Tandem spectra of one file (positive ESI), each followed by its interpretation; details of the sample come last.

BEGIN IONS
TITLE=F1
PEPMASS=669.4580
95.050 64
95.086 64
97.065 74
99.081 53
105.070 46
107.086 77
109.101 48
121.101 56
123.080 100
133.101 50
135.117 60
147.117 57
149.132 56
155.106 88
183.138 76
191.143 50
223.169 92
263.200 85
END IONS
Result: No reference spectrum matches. No confident formula. Small ions: 149.132 C11H17+, 147.117 C11H15+, 135.117 C10H15+, 133.101 C10H13+, 123.080 C8H11O+, 121.101 C9H13+, 109.101 C8H13+, 107.086 C8H11+, 105.070 C8H9+, 99.081 C6H11O+, 97.065 C6H9O+, 95.086 C7H11+, 95.050 C6H7O+. Eluted at 1437 s.

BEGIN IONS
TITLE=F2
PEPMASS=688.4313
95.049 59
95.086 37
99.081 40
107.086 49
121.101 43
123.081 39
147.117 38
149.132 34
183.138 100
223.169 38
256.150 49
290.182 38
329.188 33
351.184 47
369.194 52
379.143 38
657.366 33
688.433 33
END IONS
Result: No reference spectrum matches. No confident formula. Small ions: 123.081 C8H11O+, 121.101 C9H13+, 107.086 C8H11+, 99.081 C6H11O+, 95.086 C7H11+, 95.049 C6H7O+. Eluted at 1437 s.

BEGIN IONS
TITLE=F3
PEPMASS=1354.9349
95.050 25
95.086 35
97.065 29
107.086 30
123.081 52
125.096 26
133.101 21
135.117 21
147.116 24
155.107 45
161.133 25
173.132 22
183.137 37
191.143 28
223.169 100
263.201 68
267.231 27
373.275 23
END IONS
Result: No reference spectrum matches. No confident formula. Small ions: 173.132 C13H17+, 161.133 C12H17+, 135.117 C10H15+, 133.101 C10H13+, 125.096 C8H13O+, 123.081 C8H11O+, 107.086 C8H11+, 97.065 C6H9O+, 95.086 C7H11+, 95.050 C6H7O+. Eluted at 1441 s.

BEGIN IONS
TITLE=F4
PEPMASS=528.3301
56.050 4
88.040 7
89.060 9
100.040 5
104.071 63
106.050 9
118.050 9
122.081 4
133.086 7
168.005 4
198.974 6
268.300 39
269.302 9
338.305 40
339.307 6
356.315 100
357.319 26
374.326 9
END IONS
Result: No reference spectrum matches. No confident formula. Small ions: 133.086 C6H13O3+, 118.050 C4H8NO3+, 106.050 C3H8NO3+, 104.071 C4H10NO2+, 89.060 C4H9O2+, 88.040 C3H6NO2+. Eluted at 1442 s.

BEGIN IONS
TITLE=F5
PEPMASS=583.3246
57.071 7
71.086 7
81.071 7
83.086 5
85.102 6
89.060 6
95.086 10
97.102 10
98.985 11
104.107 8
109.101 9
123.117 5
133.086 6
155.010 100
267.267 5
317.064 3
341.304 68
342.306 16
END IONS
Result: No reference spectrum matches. No confident formula. Small ions: 133.086 C6H13O3+, 123.117 C9H15+, 109.101 C8H13+, 104.107 C5H14NO+, 97.102 C7H13+, 95.086 C7H11+, 89.060 C4H9O2+, 85.102 C6H13+, 83.086 C6H11+, 81.071 C6H9+, 71.086 C5H11+, 57.071 C4H9+. Eluted at 1448 s.

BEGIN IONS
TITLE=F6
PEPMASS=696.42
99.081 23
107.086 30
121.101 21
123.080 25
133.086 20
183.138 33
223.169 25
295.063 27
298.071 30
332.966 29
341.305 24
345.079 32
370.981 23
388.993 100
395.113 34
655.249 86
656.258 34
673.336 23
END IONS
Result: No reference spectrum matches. No confident formula. Small ions: 123.080 C8H11O+, 121.101 C9H13+, 107.086 C8H11+, 99.081 C6H11O+. Eluted at 1448 s.

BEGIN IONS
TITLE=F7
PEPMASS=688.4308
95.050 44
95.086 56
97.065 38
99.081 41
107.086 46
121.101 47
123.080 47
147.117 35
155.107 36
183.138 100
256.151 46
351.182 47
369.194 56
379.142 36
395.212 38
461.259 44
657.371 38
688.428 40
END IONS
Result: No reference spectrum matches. No confident formula. Small ions: 155.107 C9H15O2+, 147.117 C11H15+, 121.101 C9H13+, 107.086 C8H11+, 99.081 C6H11O+, 97.065 C6H9O+, 95.086 C7H11+, 95.050 C6H7O+. Eluted at 1450 s.

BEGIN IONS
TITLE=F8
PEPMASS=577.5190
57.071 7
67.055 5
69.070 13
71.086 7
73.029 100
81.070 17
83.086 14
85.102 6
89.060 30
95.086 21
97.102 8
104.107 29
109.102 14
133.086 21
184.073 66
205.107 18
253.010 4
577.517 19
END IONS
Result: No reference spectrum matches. No confident formula. Small ions: 109.102 C8H13+, 104.107 C5H14NO+, 97.102 C7H13+, 95.086 C7H11+, 89.060 C4H9O2+, 85.102 C6H13+, 83.086 C6H11+, 81.070 C6H9+, 73.029 C3H5O2+, 71.086 C5H11+, 69.070 C5H9+, 67.055 C5H7+, 57.071 C4H9+. Eluted at 1451 s.

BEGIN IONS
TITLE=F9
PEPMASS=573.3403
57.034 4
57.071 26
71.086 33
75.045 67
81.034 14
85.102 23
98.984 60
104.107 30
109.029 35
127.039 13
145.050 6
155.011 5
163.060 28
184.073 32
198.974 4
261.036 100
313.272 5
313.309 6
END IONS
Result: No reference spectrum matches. No confident formula. Small ions: 145.050 C6H9O4+, 127.039 C6H7O3+, 109.029 C6H5O2+, 104.107 C5H14NO+, 85.102 C6H13+, 81.034 C5H5O+, 75.045 C3H7O2+. Eluted at 1452 s.

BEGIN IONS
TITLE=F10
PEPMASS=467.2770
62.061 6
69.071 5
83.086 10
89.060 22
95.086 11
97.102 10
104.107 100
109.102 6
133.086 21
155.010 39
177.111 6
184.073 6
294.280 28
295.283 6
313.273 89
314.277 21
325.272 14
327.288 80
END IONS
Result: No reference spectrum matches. No confident formula. Small ions: 133.086 C6H13O3+, 109.102 C8H13+, 104.107 C5H14NO+, 97.102 C7H13+, 95.086 C7H11+, 89.060 C4H9O2+, 83.086 C6H11+, 69.071 C5H9+, 62.061 C2H8NO+. Eluted at 1453 s.

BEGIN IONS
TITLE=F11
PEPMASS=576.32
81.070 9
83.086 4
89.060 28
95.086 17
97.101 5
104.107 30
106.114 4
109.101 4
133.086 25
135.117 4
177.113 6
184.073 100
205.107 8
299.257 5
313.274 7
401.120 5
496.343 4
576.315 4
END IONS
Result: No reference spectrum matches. No confident formula. Small ions: 104.107 C5H14NO+, 97.101 C7H13+, 95.086 C7H11+, 89.060 C4H9O2+, 81.070 C6H9+. Eluted at 1453 s.

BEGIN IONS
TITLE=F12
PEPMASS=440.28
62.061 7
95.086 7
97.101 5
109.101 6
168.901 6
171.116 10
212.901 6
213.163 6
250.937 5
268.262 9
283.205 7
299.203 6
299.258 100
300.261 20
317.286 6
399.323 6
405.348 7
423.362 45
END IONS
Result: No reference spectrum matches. No confident formula. Small ions: 109.101 C8H13+, 97.101 C7H13+, 95.086 C7H11+, 62.061 C2H8NO+. Eluted at 1454 s.

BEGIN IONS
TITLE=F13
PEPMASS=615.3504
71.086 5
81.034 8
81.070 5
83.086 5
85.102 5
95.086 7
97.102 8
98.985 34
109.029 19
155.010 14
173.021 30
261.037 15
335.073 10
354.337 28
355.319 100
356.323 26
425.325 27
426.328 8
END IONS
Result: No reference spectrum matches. No confident formula. Small ions: 109.029 C6H5O2+, 97.102 C7H13+, 95.086 C7H11+, 85.102 C6H13+, 83.086 C6H11+, 81.070 C6H9+, 81.034 C5H5O+, 71.086 C5H11+. Eluted at 1454 s.

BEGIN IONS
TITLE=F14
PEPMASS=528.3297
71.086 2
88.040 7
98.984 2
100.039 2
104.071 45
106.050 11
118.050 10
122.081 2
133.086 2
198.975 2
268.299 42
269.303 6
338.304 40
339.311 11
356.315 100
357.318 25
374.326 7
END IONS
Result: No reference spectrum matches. No confident formula. Small ions: 118.050 C4H8NO3+, 106.050 C3H8NO3+, 104.071 C4H10NO2+, 88.040 C3H6NO2+. Eluted at 1454 s.

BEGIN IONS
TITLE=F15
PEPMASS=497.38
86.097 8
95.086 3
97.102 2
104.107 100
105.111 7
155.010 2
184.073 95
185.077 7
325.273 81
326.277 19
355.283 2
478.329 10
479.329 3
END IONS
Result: A weak lead: LPC O-17:0, C25H54NO6P, [M+H]+. The selected precursor is its M+1 isotope peak. Eluted at 1455 s.

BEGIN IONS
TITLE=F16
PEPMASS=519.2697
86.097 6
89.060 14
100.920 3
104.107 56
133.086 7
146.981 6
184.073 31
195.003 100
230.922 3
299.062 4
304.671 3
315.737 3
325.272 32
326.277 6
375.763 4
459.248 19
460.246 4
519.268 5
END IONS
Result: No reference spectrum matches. No confident formula. Small ions: 133.086 C6H13O3+, 104.107 C5H14NO+, 89.060 C4H9O2+, 86.097 C5H12N+. Eluted at 1455 s.

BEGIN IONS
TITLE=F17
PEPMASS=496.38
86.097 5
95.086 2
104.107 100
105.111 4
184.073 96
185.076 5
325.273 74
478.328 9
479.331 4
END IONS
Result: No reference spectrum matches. No confident formula. Small ions: 104.107 C5H14NO+, 86.097 C5H12N+. Eluted at 1456 s.

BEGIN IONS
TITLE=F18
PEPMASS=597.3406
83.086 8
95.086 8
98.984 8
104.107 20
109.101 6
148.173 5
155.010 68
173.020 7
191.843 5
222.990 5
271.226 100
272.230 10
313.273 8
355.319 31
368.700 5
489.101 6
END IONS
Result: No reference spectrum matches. No confident formula. Small ions: 109.101 C8H13+, 104.107 C5H14NO+, 95.086 C7H11+, 83.086 C6H11+. Eluted at 1457 s.

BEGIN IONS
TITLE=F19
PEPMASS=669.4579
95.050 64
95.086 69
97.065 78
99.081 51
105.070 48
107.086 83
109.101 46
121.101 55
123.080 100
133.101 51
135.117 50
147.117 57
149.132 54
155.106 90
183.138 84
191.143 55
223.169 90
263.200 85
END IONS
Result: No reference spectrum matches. No confident formula. Small ions: 149.132 C11H17+, 147.117 C11H15+, 135.117 C10H15+, 133.101 C10H13+, 123.080 C8H11O+, 121.101 C9H13+, 109.101 C8H13+, 107.086 C8H11+, 105.070 C8H9+, 99.081 C6H11O+, 97.065 C6H9O+, 95.086 C7H11+, 95.050 C6H7O+. Eluted at 1458 s.

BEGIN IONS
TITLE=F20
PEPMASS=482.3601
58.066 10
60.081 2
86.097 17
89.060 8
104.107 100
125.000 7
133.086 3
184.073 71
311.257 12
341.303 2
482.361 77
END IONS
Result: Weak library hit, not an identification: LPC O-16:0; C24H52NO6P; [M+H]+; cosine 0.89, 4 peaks. No confident formula. Small ions: 104.107 C5H14NO+, 89.060 C4H9O2+, 86.097 C5H12N+, 58.066 C3H8N+. Eluted at 1459 s.

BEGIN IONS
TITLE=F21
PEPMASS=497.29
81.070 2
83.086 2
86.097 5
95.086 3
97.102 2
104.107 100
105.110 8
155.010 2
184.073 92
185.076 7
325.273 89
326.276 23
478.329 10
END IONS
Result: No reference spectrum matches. No confident formula. Small ions: 104.107 C5H14NO+, 86.097 C5H12N+. Eluted at 1460 s.

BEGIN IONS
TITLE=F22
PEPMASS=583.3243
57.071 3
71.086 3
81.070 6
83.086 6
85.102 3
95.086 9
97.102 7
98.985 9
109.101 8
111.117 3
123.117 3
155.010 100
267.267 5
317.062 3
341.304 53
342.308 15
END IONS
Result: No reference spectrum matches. No confident formula. Small ions: 109.101 C8H13+, 97.102 C7H13+, 95.086 C7H11+, 83.086 C6H11+, 81.070 C6H9+. Eluted at 1461 s.

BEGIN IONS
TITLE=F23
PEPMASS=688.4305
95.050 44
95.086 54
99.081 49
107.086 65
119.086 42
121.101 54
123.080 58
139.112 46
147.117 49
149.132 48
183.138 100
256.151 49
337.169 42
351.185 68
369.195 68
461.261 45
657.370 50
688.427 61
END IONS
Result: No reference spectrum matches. No confident formula. Small ions: 149.132 C11H17+, 139.112 C9H15O+, 121.101 C9H13+, 119.086 C9H11+, 107.086 C8H11+, 99.081 C6H11O+, 95.086 C7H11+. Eluted at 1463 s.

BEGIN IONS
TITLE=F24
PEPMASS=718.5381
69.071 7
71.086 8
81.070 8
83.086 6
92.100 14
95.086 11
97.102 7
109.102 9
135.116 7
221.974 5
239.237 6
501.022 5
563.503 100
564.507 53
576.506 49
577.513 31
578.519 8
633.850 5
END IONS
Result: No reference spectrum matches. No confident formula. Small ions: 109.102 C8H13+, 97.102 C7H13+, 95.086 C7H11+, 83.086 C6H11+, 81.070 C6H9+, 71.086 C5H11+, 69.071 C5H9+. Eluted at 1463 s.

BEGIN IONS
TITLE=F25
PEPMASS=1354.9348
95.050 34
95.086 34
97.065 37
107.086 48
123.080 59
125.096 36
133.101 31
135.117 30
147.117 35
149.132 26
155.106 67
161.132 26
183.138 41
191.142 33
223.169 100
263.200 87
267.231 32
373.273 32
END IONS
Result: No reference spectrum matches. No confident formula. Small ions: 161.132 C12H17+, 149.132 C11H17+, 147.117 C11H15+, 135.117 C10H15+, 125.096 C8H13O+, 123.080 C8H11O+, 107.086 C8H11+, 97.065 C6H9O+, 95.086 C7H11+, 95.050 C6H7O+. Eluted at 1465 s.

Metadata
Species: Theonella swinhoei
Acquired on: Q Exactive
Preparation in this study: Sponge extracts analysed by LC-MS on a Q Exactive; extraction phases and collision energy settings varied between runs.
Sample metadata: material: sponge tissue
Dataset: Theonella swinhoei (white chemotype)
